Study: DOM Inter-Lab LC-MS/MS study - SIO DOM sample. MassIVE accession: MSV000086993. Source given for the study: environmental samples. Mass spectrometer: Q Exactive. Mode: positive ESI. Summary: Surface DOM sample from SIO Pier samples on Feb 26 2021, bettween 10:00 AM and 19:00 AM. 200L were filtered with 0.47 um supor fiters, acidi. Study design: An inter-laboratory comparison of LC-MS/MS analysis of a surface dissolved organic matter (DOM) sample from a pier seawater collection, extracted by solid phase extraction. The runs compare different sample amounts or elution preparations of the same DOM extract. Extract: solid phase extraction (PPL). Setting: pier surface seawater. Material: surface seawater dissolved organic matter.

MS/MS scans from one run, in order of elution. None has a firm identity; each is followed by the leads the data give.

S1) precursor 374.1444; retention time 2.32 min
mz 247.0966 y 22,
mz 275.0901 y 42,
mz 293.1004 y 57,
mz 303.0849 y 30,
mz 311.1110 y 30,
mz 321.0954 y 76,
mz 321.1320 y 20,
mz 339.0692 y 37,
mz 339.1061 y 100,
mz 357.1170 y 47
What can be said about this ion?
C16H24NO9+; most likely C16H20O9 as [M+NH4]+. No structure assigned.

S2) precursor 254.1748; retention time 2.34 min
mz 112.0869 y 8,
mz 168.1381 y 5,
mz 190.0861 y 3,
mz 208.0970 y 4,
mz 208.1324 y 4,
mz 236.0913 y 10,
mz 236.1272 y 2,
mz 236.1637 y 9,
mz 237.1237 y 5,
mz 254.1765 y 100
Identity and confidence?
Composition C14H24NO3+; not identified further.

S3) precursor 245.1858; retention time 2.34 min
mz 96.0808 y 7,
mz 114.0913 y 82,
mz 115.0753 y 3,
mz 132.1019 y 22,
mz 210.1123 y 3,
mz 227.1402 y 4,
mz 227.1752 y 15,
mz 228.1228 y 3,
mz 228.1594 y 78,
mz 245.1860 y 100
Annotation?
Likely N-(6-aminohexanoyl)-6-aminohexanoic acid, NCCCCCC(=O)NCCCCCC(=O)O (C12H24N2O3, [M+H]+). Class: Fatty Acyls. (p = 0.74).
Fragment ions: 96.0808 = C6H10N+; 114.0913 = C6H12NO+; 115.0753 = C6H11O2+; 132.1019 = C6H14NO2+; 227.1752 = C12H23N2O2+ (H2O lost); 228.1594 = C12H22NO3+ (NH3 lost); 245.1860 = precursor
Ranked candidates for C12H24N2O3 [M+H]+: N-(6-aminohexanoyl)-6-aminohexanoic acid, NCCCCCC(=O)NCCCCCC(=O)O (0.74); none of these (0.26)

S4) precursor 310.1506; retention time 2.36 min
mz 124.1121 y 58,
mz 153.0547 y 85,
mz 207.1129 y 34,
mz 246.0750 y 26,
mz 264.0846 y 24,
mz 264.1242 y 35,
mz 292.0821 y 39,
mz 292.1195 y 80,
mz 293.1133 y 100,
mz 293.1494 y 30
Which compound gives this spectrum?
Small ions: 124.1121 C8H14N+.

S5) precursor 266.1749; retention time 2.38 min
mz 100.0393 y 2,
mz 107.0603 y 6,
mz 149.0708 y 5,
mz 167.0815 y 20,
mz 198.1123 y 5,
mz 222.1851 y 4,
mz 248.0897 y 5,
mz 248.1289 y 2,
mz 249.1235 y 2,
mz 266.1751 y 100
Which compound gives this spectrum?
Best ion formula, uncertain: C15H24NO3+. The call may need more than this one scan.

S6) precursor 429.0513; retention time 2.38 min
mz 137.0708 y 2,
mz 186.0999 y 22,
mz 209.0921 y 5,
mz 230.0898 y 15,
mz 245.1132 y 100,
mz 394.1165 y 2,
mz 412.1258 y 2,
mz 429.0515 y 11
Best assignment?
Tentative formulas, best first: C17H18ClN2O7S+ (85% of fragment height).

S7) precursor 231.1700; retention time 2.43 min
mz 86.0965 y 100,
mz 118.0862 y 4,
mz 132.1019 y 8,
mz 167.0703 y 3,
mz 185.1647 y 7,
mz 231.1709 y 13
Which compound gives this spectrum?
Tentatively H-Ile-Val-OH, CCC(C)C(N)C(=O)NC(C(=O)O)C(C)C or a related isomer (C11H22N2O3, [M+H]+). Class: Carboxylic acids and derivatives. (p = 0.51).
Fragment ions: 86.0965 = C5H12N+; 132.1019 = C6H14NO2+ (C5H9NO lost); 185.1647 = C10H21N2O+ (CH2O2 lost); 231.1709 = precursor
Ranked candidates for C11H22N2O3 [M+H]+: H-Ile-Val-OH, CCC(C)C(N)C(=O)NC(C(=O)O)C(C)C (0.51); Leucylvaline, CC(C)CC(N)C(=O)NC(C(=O)O)C(C)C (0.06); none of these (0.43)

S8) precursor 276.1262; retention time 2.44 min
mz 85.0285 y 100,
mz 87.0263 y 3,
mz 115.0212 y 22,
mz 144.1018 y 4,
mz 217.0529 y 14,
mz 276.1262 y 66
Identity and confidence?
Best ion formula, uncertain: C12H22NO4S+. (p = 0.88).
Fragment ions: 85.0285 = C4H5O2+; 115.0212 = C5H7OS+; 217.0529 = C9H13O4S+ (C3H9N lost); 276.1262 = precursor

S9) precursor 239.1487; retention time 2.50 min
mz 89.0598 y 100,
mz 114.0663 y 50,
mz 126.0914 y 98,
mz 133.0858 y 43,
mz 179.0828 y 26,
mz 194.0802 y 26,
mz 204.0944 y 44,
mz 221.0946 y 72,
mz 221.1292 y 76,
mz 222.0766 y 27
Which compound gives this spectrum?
Small ions: 133.0858 C6H13O3+, 126.0914 C7H12NO+, 114.0663 C4H8N3O+, 89.0598 C4H9O2+.

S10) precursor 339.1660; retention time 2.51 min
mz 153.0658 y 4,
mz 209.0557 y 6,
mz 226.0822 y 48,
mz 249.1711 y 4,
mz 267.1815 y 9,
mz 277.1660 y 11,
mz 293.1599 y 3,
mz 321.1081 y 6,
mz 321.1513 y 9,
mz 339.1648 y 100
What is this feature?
Best ion formula, uncertain: C15H23N4O5+. (p = 0.81).
Fragment ions: 153.0658 = C7H9N2O2+; 209.0557 = C9H9N2O4+; 226.0822 = C9H12N3O4+; 249.1711 = C13H21N4O+ (C2H2O4 lost); 267.1815 = C13H23N4O2+ (C2O3 lost); 277.1660 = C14H21N4O2+ (CH2O3 lost); 293.1599 = C14H21N4O3+ (CH2O2 lost); 339.1648 = precursor

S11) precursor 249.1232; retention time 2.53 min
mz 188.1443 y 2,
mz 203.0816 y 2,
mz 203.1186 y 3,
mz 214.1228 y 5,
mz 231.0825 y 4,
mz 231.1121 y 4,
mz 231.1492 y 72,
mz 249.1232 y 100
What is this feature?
Composition C13H17N2O3+; not identified further.

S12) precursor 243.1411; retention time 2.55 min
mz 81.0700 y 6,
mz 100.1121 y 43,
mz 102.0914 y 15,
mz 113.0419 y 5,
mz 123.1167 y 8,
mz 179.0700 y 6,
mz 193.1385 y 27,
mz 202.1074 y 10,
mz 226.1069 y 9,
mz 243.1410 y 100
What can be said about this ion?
Small ions: 123.1167 C9H15+, 102.0914 C5H12NO+, 81.0700 C6H9+.

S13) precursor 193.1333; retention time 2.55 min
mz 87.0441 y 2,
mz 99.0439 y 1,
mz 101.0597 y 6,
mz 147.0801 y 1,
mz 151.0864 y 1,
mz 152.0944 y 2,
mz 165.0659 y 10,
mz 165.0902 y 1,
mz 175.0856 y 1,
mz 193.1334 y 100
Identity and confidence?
Best ion formula, uncertain: C11H17N2O+.

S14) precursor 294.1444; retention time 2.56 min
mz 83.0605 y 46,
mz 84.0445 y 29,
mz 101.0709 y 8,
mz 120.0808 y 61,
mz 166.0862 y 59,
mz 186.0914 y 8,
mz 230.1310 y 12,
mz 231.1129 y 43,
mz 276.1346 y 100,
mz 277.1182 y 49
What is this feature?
Tentatively Gln-Phe, NC(=O)CCC(N)C(=O)NC(Cc1ccccc1)C(=O)O or a related isomer (C14H19N3O4, [M+H]+). Class: Carboxylic acids and derivatives. (p = 0.67).
Fragment ions: 83.0605 = C4H7N2+; 84.0445 = C4H6NO+; 101.0709 = C4H9N2O+; 120.0808 = C8H10N+; 166.0862 = C9H12NO2+; 186.0914 = C12H12NO+; 231.1129 = C13H15N2O2+ (CH5NO2 lost); 276.1346 = C14H18N3O3+ (H2O lost); 277.1182 = C14H17N2O4+ (NH3 lost)
Ranked candidates for C14H19N3O4 [M+H]+: Gln-Phe, NC(=O)CCC(N)C(=O)NC(Cc1ccccc1)C(=O)O (0.67); none of these (0.33)

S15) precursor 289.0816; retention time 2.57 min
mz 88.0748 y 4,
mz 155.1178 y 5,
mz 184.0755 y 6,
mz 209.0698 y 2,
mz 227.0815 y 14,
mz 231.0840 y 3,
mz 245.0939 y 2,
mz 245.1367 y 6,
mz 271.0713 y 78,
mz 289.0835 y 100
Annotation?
Tentative formulas, best first: C14H13N2O5+ (50% of fragment height). If right, neutral C14H12N2O5, [M+H]+. Assuming C14H13N2O5+: fragment formulas: 271.0713 C14H11N2O4+, 227.0815 C13H11N2O2+, 184.0755 C12H10NO+. Losses from the precursor: H2O to 271.0713.

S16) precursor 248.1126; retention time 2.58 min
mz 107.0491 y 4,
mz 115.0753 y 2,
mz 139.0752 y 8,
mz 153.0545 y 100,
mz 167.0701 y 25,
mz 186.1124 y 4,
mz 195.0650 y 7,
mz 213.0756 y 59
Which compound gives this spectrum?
Losses from the precursor: H2O + NH3 to 213.0756. Small ions: 139.0752 C8H11O2+.

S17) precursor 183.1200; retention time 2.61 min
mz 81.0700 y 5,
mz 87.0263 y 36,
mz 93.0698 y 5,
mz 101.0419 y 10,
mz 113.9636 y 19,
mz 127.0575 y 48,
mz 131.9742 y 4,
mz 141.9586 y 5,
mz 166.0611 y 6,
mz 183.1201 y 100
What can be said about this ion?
Best ion formula, uncertain: C11H19S+. (p = 0.76).
Fragment ions: 81.0700 = C6H9+; 87.0263 = C4H7S+ (C7H12 lost); 93.0698 = C7H9+ (C4H10S lost); 101.0419 = C5H9S+ (C6H10 lost); 127.0575 = C7H11S+ (C4H8 lost); 183.1201 = precursor

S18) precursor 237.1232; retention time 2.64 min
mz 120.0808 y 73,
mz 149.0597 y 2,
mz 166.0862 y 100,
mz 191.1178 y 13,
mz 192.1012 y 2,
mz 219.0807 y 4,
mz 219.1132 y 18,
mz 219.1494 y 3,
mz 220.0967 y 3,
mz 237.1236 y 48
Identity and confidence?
Tentatively Ala-phe, CC(N)C(=O)NC(Cc1ccccc1)C(=O)O or a related isomer (C12H16N2O3, [M+H]+). (p = 0.54).
Fragment ions: 120.0808 = C8H10N+; 166.0862 = C9H12NO2+ (C3H5NO lost); 191.1178 = C11H15N2O+ (CH2O2 lost); 219.1132 = C12H15N2O2+ (H2O lost); 237.1236 = precursor

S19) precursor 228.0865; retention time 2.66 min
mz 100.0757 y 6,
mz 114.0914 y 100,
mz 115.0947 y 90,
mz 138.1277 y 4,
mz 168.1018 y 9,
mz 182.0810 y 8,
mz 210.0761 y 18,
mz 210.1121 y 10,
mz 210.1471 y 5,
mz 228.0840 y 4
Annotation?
Best ion formula, uncertain: C10H14NO5+. (p = 0.73).
Fragment ions: 100.0757 = C5H10NO+; 114.0914 = C6H12NO+; 182.0810 = C9H12NO3+ (CH2O2 lost); 210.0761 = C10H12NO4+ (H2O lost); 228.0840 = precursor

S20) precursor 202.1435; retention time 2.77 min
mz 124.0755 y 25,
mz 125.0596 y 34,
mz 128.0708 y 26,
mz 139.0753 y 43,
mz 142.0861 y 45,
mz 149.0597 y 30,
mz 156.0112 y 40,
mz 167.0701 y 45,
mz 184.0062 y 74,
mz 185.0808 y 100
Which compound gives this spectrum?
Best ion formula, uncertain: C10H20NO3+.

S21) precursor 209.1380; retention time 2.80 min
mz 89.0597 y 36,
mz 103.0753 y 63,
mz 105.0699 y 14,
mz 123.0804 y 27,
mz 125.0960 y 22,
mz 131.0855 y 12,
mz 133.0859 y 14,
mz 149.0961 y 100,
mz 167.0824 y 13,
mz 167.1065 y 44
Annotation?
C9H21O5+; most likely C9H20O5 as [M+H]+. No structure assigned. (p = 0.94).
Fragment ions: 89.0597 = C4H9O2+; 103.0753 = C5H11O2+; 105.0699 = C8H9+; 125.0960 = C8H13O+ (CH8O4 lost); 133.0859 = C6H13O3+ (C3H8O2 lost)
Ranked candidates for C9H20O5 [M+H]+: COCCOCCOCCOCCO (0.10); none of these (0.90)

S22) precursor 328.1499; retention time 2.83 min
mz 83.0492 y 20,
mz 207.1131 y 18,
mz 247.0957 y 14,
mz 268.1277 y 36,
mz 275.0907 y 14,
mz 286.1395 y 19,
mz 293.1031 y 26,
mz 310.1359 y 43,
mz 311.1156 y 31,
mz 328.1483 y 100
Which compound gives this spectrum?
Losses from the precursor: C2H2O to 286.1395. Small ions: 83.0492 C5H7O+.

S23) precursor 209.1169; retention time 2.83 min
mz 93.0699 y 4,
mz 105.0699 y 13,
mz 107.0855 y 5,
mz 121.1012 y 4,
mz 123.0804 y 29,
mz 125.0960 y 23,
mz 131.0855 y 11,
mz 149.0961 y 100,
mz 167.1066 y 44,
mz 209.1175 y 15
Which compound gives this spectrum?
C12H17O3+; most likely C12H16O3 as [M+H]+. No structure assigned. (p = 0.81).
Fragment ions: 105.0699 = C8H9+; 107.0855 = C8H11+; 125.0960 = C8H13O+ (C4H4O2 lost); 131.0855 = C10H11+ (C2H6O3 lost); 149.0961 = C10H13O+ (C2H4O2 lost); 167.1066 = C10H15O2+ (C2H2O lost); 209.1175 = precursor

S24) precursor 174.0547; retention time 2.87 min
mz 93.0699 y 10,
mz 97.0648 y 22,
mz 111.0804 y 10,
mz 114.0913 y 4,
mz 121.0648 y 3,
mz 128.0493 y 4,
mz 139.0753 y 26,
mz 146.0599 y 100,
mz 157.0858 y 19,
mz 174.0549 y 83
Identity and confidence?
Tentatively 2-quinolinecarboxylic acid, O=C(O)c1ccc2ccccc2n1 or a related isomer (C10H7NO2, [M+H]+). (p = 0.51).
Fragment ions: 128.0493 = C9H6N+ (CH2O2 lost); 146.0599 = C9H8NO+ (CO lost); 174.0549 = precursor
Ranked candidates for C10H7NO2 [M+H]+: 2-quinolinecarboxylic acid, O=C(O)c1ccc2ccccc2n1 (0.45); none of these (0.55)

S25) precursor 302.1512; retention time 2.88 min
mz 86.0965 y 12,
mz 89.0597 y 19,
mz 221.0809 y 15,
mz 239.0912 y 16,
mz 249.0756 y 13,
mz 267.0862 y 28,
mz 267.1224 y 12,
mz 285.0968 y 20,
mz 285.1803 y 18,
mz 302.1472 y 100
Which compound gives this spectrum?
Small ions: 89.0597 C4H9O2+, 86.0965 C5H12N+.

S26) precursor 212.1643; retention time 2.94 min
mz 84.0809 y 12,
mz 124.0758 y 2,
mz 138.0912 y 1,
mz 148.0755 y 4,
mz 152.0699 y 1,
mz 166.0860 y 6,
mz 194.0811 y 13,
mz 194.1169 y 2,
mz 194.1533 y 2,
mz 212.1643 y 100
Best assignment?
Composition C12H22NO2+; not identified further.

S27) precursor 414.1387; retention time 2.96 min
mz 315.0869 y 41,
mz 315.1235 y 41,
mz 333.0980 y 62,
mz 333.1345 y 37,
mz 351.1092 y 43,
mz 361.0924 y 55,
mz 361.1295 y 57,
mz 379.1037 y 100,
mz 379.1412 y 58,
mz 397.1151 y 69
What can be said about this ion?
C18H24NO10+; most likely C18H20O10 as [M+NH4]+. No structure assigned.

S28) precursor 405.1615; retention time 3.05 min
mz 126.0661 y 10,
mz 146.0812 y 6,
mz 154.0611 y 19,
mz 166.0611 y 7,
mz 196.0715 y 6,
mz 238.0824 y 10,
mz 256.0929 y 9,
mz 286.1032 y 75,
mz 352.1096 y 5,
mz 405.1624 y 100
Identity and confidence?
Tentative formulas, best first: C15H25N4O9+ (84% of fragment height). Small ions: 154.0611 C6H8N3O2+, 146.0812 C6H12NO3+, 126.0661 C5H8N3O+.

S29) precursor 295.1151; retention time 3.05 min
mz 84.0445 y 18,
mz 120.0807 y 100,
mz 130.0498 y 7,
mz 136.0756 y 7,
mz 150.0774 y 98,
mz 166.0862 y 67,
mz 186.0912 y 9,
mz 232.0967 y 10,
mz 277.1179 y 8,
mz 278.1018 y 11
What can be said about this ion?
Small ions: 166.0862 C9H12NO2+, 150.0774 C6H8N5+, 136.0756 C8H10NO+, 130.0498 C5H8NO3+, 120.0807 C8H10N+, 84.0445 C4H6NO+.

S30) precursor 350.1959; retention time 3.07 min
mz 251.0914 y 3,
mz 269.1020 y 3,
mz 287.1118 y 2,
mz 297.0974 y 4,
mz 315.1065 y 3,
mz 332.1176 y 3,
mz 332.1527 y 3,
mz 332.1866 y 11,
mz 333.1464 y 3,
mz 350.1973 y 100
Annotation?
Losses from the precursor: H2O to 332.1866.

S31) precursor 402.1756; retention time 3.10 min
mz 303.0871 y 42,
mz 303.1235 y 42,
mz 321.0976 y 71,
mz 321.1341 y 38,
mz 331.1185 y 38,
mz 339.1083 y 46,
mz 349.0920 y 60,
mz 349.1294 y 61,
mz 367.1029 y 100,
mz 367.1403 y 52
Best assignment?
C18H28NO9+; most likely C18H24O9 as [M+NH4]+. No structure assigned. (p = 0.98).
Fragment ions: 303.0871 = C16H15O6+ (C2H13NO3 lost); 303.1235 = C17H19O5+ (CH9NO4 lost); 321.0976 = C16H17O7+ (C2H11NO2 lost); 321.1341 = C17H21O6+ (CH7NO3 lost); 331.1185 = C18H19O6+ (H9NO3 lost); 339.1083 = C16H19O8+ (C2H9NO lost)

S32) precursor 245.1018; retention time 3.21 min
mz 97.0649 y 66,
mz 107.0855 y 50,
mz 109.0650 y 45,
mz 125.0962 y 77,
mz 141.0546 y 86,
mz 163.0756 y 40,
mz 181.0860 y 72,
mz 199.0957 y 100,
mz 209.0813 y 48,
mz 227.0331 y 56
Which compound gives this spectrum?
Losses from the precursor: 2 H2O to 209.0813, CH2O2 to 199.0957, CH2O2 + H2O to 181.0860. Small ions: 141.0546 C7H9O3+, 125.0962 C8H13O+, 109.0650 C7H9O+, 107.0855 C8H11+, 97.0649 C6H9O+.

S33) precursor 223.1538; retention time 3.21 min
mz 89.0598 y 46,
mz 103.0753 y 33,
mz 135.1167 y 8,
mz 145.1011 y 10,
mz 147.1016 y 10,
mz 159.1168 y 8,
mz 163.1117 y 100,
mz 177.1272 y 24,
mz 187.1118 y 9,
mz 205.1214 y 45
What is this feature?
C10H23O5+; most likely C10H22O5 as [M+H]+. No structure assigned.

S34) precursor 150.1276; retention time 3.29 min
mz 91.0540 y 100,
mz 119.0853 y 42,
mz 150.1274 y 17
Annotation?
Composition C10H16N+; not identified further. Class: Benzene and substituted derivatives. (p = 1.00).
Fragment ions: 91.0540 = C7H7+ (C3H9N lost); 119.0853 = C9H11+ (CH5N lost); 150.1274 = precursor
